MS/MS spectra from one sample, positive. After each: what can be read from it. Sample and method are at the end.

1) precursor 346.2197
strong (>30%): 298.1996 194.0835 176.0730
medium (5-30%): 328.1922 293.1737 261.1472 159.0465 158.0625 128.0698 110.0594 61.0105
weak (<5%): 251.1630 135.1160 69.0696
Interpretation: Best ion formula, uncertain: C17H32NO6+. This scan alone may not settle the call. Some main peaks are unassigned, so the spectrum may be mixed. tR 447 s.

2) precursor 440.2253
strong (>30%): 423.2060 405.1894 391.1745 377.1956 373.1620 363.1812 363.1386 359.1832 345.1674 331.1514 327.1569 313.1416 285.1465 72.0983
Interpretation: C22H34NO8+; most likely C22H30O8 as [M+NH4]+. No structure assigned. Confidence 0.94. tR 452 s.
Peaks:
- 313.1416 C19H21O4+
- 327.1569 C20H23O4+
- 331.1514 C19H23O5+
- 345.1674 C20H25O5+ (loss of C2H9NO3)
- 359.1832 C21H27O5+ (loss of CH7NO3)
- 373.1620 C21H25O6+ (loss of CH9NO2)
- 405.1894 C22H29O7+ (loss of H2O + NH3)

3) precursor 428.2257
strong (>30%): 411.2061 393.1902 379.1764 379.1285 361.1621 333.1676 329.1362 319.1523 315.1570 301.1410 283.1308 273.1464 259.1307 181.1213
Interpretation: C21H34NO8+; most likely C21H30O8 as [M+NH4]+. No structure assigned. tR 454 s.

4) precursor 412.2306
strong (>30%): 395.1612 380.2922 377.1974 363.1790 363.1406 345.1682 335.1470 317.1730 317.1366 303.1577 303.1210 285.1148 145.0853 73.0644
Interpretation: Composition C21H34NO7+; not identified further. Confidence 0.98. tR 457 s.
Peaks:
- 73.0644 C4H9O+
- 145.0853 C7H13O3+
- 303.1577 C18H23O4+
- 317.1366 C18H21O5+ (loss of C3H13NO2)
- 317.1730 C19H25O4+ (loss of C2H9NO3)
- 335.1470 C18H23O6+ (loss of C3H11NO)
- 345.1682 C20H25O5+ (loss of CH9NO2)
- 363.1790 C20H27O6+ (loss of CH7NO)

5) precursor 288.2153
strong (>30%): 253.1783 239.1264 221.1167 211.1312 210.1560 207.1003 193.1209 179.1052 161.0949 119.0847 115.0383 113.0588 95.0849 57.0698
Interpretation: C15H30NO4+; most likely C15H26O4 as [M+NH4]+. No structure assigned. Confidence 0.87. tR 460 s.
Peaks:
- 57.0698 C4H9+
- 95.0849 C7H11+
- 113.0588 C6H9O2+
- 115.0383 C5H7O3+
- 119.0847 C9H11+
- 193.1209 C12H17O2+ (loss of C3H13NO2)
- 211.1312 C12H19O3+ (loss of C3H11NO)
- 253.1783 C15H25O3+ (loss of H2O + NH3)

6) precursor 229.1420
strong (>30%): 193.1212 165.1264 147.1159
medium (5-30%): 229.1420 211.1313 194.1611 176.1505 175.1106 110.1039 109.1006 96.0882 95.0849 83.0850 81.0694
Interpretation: C12H21O4+; most likely C12H20O4 as [M+H]+. No structure assigned. Confidence 0.77. tR 460 s.
Peaks:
- 81.0694 C6H9+
- 83.0850 C6H11+
- 95.0849 C7H11+
- 109.1006 C8H13+
- 147.1159 C11H15+ (loss of CH6O4)
- 165.1264 C11H17O+ (loss of CH2O2 + H2O)
- 175.1106 C12H15O+ (loss of 3 H2O)
- 193.1212 C12H17O2+ (loss of 2 H2O)
- 211.1313 C12H19O3+ (loss of H2O)
- 229.1420 C12H21O4+ precursor

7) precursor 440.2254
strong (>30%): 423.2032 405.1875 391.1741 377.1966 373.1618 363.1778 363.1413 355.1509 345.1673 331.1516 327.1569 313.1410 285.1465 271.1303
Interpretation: C22H34NO8+; most likely C22H30O8 as [M+NH4]+. No structure assigned. Confidence 0.96. tR 463 s.
Peaks:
- 313.1410 C19H21O4+
- 327.1569 C20H23O4+
- 331.1516 C19H23O5+
- 345.1673 C20H25O5+ (loss of C2H9NO3)
- 355.1509 C21H23O5+ (loss of CH11NO3)
- 363.1413 C19H23O7+ (loss of C3H11NO)
- 363.1778 C20H27O6+ (loss of C2H7NO2)
- 373.1618 C21H25O6+ (loss of CH9NO2)
- 405.1875 C22H29O7+ (loss of H2O + NH3)

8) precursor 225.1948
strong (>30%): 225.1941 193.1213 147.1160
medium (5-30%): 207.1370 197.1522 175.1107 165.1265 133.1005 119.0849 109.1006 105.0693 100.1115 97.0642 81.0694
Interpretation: [M+H]+ of C13H24N2O; a weak lead is Dicyclohexylurea, O=C(NC1CCCCC1)NC1CCCCC1 or something close to it. This scan alone may not settle the call. Confidence 0.69. tR 467 s.
Peaks:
- 81.0694 C6H9+
- 97.0642 C6H9O+
- 100.1115 C6H14N+
- 105.0693 C8H9+
- 109.1006 C8H13+
- 119.0849 C9H11+
- 133.1005 C10H13+ (loss of C3H12N2O)
- 147.1160 C11H15+ (loss of C2H10N2O)
- 165.1265 C11H17O+ (loss of C2H8N2)
- 225.1941 C13H25N2O+ precursor
Possible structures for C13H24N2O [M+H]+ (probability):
- Dicyclohexylurea, O=C(NC1CCCCC1)NC1CCCCC1 (45%)
- other (55%)

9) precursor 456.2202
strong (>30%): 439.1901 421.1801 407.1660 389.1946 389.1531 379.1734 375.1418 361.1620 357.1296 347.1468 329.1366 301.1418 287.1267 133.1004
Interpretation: C22H34NO9+; most likely C22H30O9 as [M+NH4]+. No structure assigned. Confidence 0.94. tR 468 s.
Peaks:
- 133.1004 C10H13+
- 329.1366 C19H21O5+
- 347.1468 C19H23O6+
- 361.1620 C20H25O6+ (loss of C2H9NO3)
- 375.1418 C20H23O7+ (loss of C2H11NO2)
- 379.1734 C20H27O7+ (loss of C2H7NO2)

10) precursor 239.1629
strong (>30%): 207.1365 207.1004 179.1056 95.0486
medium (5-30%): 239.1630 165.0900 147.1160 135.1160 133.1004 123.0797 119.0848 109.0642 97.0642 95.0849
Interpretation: C14H23O3+; most likely C14H22O3 as [M+H]+. No structure assigned. Confidence 0.87. tR 469 s.
Peaks:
- 95.0486 C6H7O+
- 95.0849 C7H11+
- 97.0642 C6H9O+
- 109.0642 C7H9O+
- 119.0848 C9H11+
- 123.0797 C8H11O+
- 133.1004 C10H13+
- 135.1160 C10H15+
- 147.1160 C11H15+ (loss of C3H8O3)
- 165.0900 C10H13O2+ (loss of C4H10O)
- 179.1056 C11H15O2+ (loss of C3H8O)
- 207.1365 C13H19O2+ (loss of CH4O)
- 239.1630 C14H23O3+ precursor

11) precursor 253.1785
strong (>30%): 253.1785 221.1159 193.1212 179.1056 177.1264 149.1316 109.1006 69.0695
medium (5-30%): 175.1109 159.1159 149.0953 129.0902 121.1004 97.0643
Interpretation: Composition C15H25O3+; not identified further. Confidence 1.00. tR 470 s.
Peaks:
- 69.0695 C5H9+
- 97.0643 C6H9O+
- 109.1006 C8H13+
- 121.1004 C9H13+
- 129.0902 C7H13O2+
- 149.0953 C10H13O+
- 149.1316 C11H17+
- 159.1159 C12H15+ (loss of C3H10O3)
- 175.1109 C12H15O+ (loss of C3H10O2)
- 177.1264 C12H17O+ (loss of C3H8O2)
- 179.1056 C11H15O2+ (loss of C4H10O)
- 193.1212 C12H17O2+ (loss of C3H8O)
- 253.1785 C15H25O3+ precursor

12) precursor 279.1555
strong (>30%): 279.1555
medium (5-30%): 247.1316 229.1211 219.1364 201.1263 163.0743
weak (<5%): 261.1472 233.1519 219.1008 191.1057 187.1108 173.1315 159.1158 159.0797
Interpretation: Composition C14H24NaO4+; not identified further. This ion alone may not settle the call. tR 470 s.

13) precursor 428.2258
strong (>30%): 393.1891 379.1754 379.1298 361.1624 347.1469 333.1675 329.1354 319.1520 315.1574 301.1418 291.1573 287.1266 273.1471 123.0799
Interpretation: C21H34NO8+; most likely C21H30O8 as [M+NH4]+. No structure assigned. Confidence 0.96. tR 471 s.
Peaks:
- 123.0799 C8H11O+
- 291.1573 C17H23O4+
- 301.1418 C18H21O4+
- 315.1574 C19H23O4+
- 319.1520 C18H23O5+
- 329.1354 C19H21O5+ (loss of C2H13NO3)
- 333.1675 C19H25O5+ (loss of C2H9NO3)
- 347.1469 C19H23O6+ (loss of C2H11NO2)
- 361.1624 C20H25O6+ (loss of CH9NO2)
- 393.1891 C21H29O7+ (loss of H2O + NH3)

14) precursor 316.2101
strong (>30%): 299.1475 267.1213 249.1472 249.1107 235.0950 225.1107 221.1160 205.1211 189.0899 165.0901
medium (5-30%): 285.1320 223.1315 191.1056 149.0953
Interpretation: C16H30NO5+; most likely C16H26O5 as [M+NH4]+. No structure assigned. Some main peaks are unassigned, so the spectrum may be mixed. tR 471 s.

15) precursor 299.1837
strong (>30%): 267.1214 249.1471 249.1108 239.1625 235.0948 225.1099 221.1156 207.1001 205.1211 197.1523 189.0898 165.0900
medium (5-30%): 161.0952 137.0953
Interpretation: C16H27O5+; most likely C16H26O5 as [M+H]+. No structure assigned. Confidence 0.78. tR 472 s.
Peaks:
- 137.0953 C9H13O+
- 161.0952 C11H13O+
- 165.0900 C10H13O2+
- 197.1523 C12H21O2+
- 205.1211 C13H17O2+ (loss of C3H10O3)
- 221.1156 C13H17O3+ (loss of C3H10O2)
- 225.1099 C12H17O4+ (loss of C4H10O)
- 239.1625 C14H23O3+ (loss of C2H4O2)
- 249.1471 C15H21O3+ (loss of CH6O2)

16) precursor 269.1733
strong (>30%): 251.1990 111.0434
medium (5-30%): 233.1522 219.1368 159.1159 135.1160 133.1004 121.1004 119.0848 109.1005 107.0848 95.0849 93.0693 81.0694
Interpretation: C15H25O4+; most likely C15H24O4 as [M+H]+. No structure assigned. Confidence 0.72. tR 474 s.
Peaks:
- 81.0694 C6H9+
- 93.0693 C7H9+
- 95.0849 C7H11+
- 107.0848 C8H11+
- 109.1005 C8H13+
- 111.0434 C6H7O2+
- 119.0848 C9H11+
- 121.1004 C9H13+
- 133.1004 C10H13+
- 135.1160 C10H15+
- 159.1159 C12H15+
- 219.1368 C14H19O2+ (loss of CH6O2)
- 233.1522 C15H21O2+ (loss of 2 H2O)

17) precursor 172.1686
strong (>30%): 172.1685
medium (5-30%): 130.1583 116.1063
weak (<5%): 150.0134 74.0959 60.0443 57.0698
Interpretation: [M+H]+ of C10H21NO, probably N,N-Dibutylacetamide, CCCCN(CCCC)C(C)=O. Confidence 0.71. tR 477 s.
Peaks:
- 57.0698 C4H9+
- 60.0443 C2H6NO+
- 74.0959 C4H12N+ (loss of C6H10O)
- 116.1063 C6H14NO+ (loss of C4H8)
- 130.1583 C8H20N+ (loss of C2H2O)
- 172.1685 C10H22NO+ precursor
Possible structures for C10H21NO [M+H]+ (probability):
- N,N-Dibutylacetamide, CCCCN(CCCC)C(C)=O (71%)
- other (29%)

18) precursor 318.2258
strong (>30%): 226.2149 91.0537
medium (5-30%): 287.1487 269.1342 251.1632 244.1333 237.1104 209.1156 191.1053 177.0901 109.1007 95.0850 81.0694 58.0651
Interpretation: Composition C16H32NO5+; not identified further. This scan alone may not settle the call. Confidence 0.95. tR 478 s.
Peaks:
- 81.0694 C6H9+
- 91.0537 C7H7+
- 95.0850 C7H11+
- 109.1007 C8H13+
- 226.2149 C14H28NO+ (loss of C2H4O4)
- 251.1632 C15H23O3+ (loss of CH9NO2)

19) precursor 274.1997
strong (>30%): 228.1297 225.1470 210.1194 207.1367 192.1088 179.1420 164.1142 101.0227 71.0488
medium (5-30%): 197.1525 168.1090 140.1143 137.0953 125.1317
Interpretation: C14H28NO4+; most likely C14H24O4 as [M+NH4]+. No structure assigned. Confidence 0.99. tR 479 s.
Peaks:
- 71.0488 C4H7O+
- 101.0227 C4H5O3+
- 125.1317 C9H17+
- 137.0953 C9H13O+
- 179.1420 C12H19O+ (loss of C2H9NO3)
- 197.1525 C12H21O2+ (loss of C2H7NO2)
- 207.1367 C13H19O2+ (loss of CH9NO2)
- 225.1470 C13H21O3+ (loss of CH7NO)

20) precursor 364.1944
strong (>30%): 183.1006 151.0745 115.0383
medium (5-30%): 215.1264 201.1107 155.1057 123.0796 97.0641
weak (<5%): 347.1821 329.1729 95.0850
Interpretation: C16H30NO8+; most likely C16H26O8 as [M+NH4]+. No structure assigned. Confidence 0.90. tR 480 s.
Peaks:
- 95.0850 C7H11+
- 97.0641 C6H9O+
- 115.0383 C5H7O3+
- 123.0796 C8H11O+
- 151.0745 C9H11O2+
- 155.1057 C9H15O2+
- 183.1006 C10H15O3+
- 201.1107 C10H17O4+
- 215.1264 C11H19O4+

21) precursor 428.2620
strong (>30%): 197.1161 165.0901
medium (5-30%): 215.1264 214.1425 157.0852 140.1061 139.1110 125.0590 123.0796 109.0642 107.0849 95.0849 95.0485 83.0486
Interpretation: C22H38NO7+; most likely C22H37NO7 as [M+H]+. No structure assigned. Confidence 0.89. tR 480 s.
Peaks:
- 83.0486 C5H7O+
- 95.0485 C6H7O+
- 95.0849 C7H11+
- 107.0849 C8H11+
- 109.0642 C7H9O+
- 123.0796 C8H11O+
- 125.0590 C7H9O2+
- 139.1110 C9H15O+
- 140.1061 C8H14NO+
- 157.0852 C8H13O3+
- 165.0901 C10H13O2+
- 197.1161 C11H17O3+
- 214.1425 C11H20NO3+
- 215.1264 C11H19O4+

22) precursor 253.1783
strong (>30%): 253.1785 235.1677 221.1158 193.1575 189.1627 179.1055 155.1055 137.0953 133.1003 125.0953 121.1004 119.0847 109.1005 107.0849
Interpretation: Composition C15H25O3+; not identified further. Confidence 1.00. tR 481 s.
Peaks:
- 107.0849 C8H11+
- 109.1005 C8H13+
- 119.0847 C9H11+
- 121.1004 C9H13+
- 125.0953 C8H13O+
- 133.1003 C10H13+
- 137.0953 C9H13O+
- 155.1055 C9H15O2+ (loss of C6H10O)
- 179.1055 C11H15O2+ (loss of C4H10O)
- 189.1627 C14H21+ (loss of CH2O2 + H2O)
- 193.1575 C13H21O+ (loss of C2H4O2)
- 235.1677 C15H23O2+ (loss of H2O)
- 253.1785 C15H25O3+ precursor

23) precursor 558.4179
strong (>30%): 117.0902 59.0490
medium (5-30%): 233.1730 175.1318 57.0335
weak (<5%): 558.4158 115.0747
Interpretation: [M+NH4]+ of C27H56O10, probably PPG (9), CC(O)COC(C)COC(C)COC(C)COC(C)COC(C)COC(C)COC(C)COC(C)CO. Likely class: Organooxygen compounds. Confidence 0.88. tR 484 s.
Peaks:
- 57.0335 C3H5O+
- 59.0490 C3H7O+
- 115.0747 C6H11O2+
- 117.0902 C6H13O2+
- 175.1318 C9H19O3+
- 233.1730 C12H25O4+
- 558.4158 C27H60NO10+ precursor
Possible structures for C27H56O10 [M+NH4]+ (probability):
- PPG (9), CC(O)COC(C)COC(C)COC(C)COC(C)COC(C)COC(C)COC(C)COC(C)CO (88%)
- other (12%)

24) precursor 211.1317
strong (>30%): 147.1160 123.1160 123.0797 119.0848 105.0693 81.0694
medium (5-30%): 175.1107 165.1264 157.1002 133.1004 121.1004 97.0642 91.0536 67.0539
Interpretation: A weak lead: FA 12:2;O2, C12H20O4, [M+H-H2O]+. Confidence 0.50. tR 487 s.
Peaks:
- 67.0539 C5H7+
- 81.0694 C6H9+
- 91.0536 C7H7+
- 97.0642 C6H9O+
- 105.0693 C8H9+
- 119.0848 C9H11+ (loss of C3H8O3)
- 121.1004 C9H13+ (loss of C3H6O3)
- 123.0797 C8H11O+ (loss of C4H8O2)
- 123.1160 C9H15+ (loss of C3H4O3)
- 133.1004 C10H13+ (loss of C2H6O3)
- 147.1160 C11H15+ (loss of CH2O2 + H2O)
- 157.1002 C12H13+ (loss of 3 H2O)
- 165.1264 C11H17O+ (loss of CH2O2)
- 175.1107 C12H15O+ (loss of 2 H2O)

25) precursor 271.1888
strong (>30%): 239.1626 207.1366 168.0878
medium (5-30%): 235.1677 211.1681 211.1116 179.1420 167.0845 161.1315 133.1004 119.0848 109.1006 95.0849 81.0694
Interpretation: C15H27O4+; most likely C15H26O4 as [M+H]+. No structure assigned. Confidence 0.84. tR 491 s.
Peaks:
- 81.0694 C6H9+
- 95.0849 C7H11+
- 109.1006 C8H13+
- 119.0848 C9H11+
- 133.1004 C10H13+
- 161.1315 C12H17+
- 179.1420 C12H19O+ (loss of C3H8O3)
- 207.1366 C13H19O2+ (loss of C2H8O2)
- 211.1681 C13H23O2+ (loss of C2H4O2)
- 235.1677 C15H23O2+ (loss of 2 H2O)
- 239.1626 C14H23O3+ (loss of CH4O)

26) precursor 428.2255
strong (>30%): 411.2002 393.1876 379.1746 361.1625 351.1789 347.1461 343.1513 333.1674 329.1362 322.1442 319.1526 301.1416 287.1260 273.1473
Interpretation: C21H34NO8+; most likely C21H30O8 as [M+NH4]+. No structure assigned. Confidence 0.94. tR 491 s.
Peaks:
- 301.1416 C18H21O4+
- 319.1526 C18H23O5+
- 329.1362 C19H21O5+ (loss of C2H13NO3)
- 333.1674 C19H25O5+ (loss of C2H9NO3)
- 343.1513 C20H23O5+ (loss of CH11NO3)
- 347.1461 C19H23O6+ (loss of C2H11NO2)
- 351.1789 C19H27O6+ (loss of C2H7NO2)
- 361.1625 C20H25O6+ (loss of CH9NO2)
- 393.1876 C21H29O7+ (loss of H2O + NH3)

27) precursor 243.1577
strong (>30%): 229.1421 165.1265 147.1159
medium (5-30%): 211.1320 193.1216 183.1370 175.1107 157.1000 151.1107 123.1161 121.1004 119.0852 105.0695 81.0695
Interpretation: A weak lead: FA 12:2;O2 methyl ester, C13H22O4, [M+H]+. Confidence 0.55. tR 491 s.
Peaks:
- 81.0695 C6H9+
- 105.0695 C8H9+
- 119.0852 C9H11+
- 121.1004 C9H13+
- 123.1161 C9H15+
- 147.1159 C11H15+ (loss of C2H8O4)
- 151.1107 C10H15O+ (loss of C3H8O3)
- 157.1000 C12H13+ (loss of CH10O4)
- 165.1265 C11H17O+ (loss of C2H6O3)
- 175.1107 C12H15O+ (loss of CH8O3)
- 183.1370 C11H19O2+ (loss of C2H4O2)
- 193.1216 C12H17O2+ (loss of CH6O2)
- 211.1320 C12H19O3+ (loss of CH4O)
- 229.1421 C12H21O4+ (loss of CH2)

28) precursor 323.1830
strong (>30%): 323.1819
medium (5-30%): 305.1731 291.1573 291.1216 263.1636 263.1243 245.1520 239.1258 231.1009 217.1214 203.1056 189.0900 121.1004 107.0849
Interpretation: Best ion formula, uncertain: C18H27O5+. Confidence 0.62. tR 492 s.
Peaks:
- 107.0849 C8H11+
- 121.1004 C9H13+
- 189.0900 C12H13O2+
- 203.1056 C13H15O2+
- 217.1214 C14H17O2+
- 239.1258 C13H19O4+ (loss of C5H8O)
- 245.1520 C16H21O2+ (loss of C2H6O3)
- 291.1573 C17H23O4+ (loss of CH4O)
- 305.1731 C18H25O4+ (loss of H2O)
- 323.1819 C18H27O5+ precursor

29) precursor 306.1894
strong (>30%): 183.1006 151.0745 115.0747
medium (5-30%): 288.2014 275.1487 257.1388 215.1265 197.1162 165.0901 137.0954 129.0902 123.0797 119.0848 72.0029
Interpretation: C14H28NO6+; most likely C14H24O6 as [M+NH4]+. No structure assigned. This scan alone may not settle the call. Confidence 0.90. tR 494 s.
Peaks:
- 115.0747 C6H11O2+
- 119.0848 C9H11+
- 123.0797 C8H11O+
- 129.0902 C7H13O2+
- 137.0954 C9H13O+
- 151.0745 C9H11O2+
- 165.0901 C10H13O2+
- 197.1162 C11H17O3+
- 215.1265 C11H19O4+ (loss of C3H9NO2)
Possible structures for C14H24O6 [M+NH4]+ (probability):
- 6-O-(6-methoxy-6-oxohexyl) 1-O-methyl hexanedioate, COC(=O)CCCCCOC(=O)CCCCC(=O)OC (24%)
- other (76%)

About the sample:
Listed for the study as a whole: environmental samples, Synechococcus
Mass spectrometer: Q Exactive Plus
Preparation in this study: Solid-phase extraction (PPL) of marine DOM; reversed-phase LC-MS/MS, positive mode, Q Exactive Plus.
Method: positive mode MS2, Q Exactive Plus
Material: marine dissolved organic matter
Project: DOM Inter-Laboratory-LCMS-2021-Lab030
Tags: DOM, Interlab study
Repository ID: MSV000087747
